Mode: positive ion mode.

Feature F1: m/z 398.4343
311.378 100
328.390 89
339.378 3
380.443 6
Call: Best ion formula, uncertain: C26H56NO+. This scan alone may not settle the call. Some main peaks are unassigned, so the spectrum may be mixed. RT = 65.7 min

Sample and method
Species: Homo sapiens
MS platform: LTQ Orbitrap Velos
Study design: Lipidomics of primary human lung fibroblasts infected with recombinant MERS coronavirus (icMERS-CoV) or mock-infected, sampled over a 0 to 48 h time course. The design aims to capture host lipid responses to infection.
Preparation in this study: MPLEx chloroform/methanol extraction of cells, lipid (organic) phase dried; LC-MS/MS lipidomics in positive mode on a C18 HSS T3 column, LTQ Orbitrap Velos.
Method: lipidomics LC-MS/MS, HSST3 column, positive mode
Material: primary lung fibroblasts
Time: 24 h
Treatment: mock infection (control)
Study: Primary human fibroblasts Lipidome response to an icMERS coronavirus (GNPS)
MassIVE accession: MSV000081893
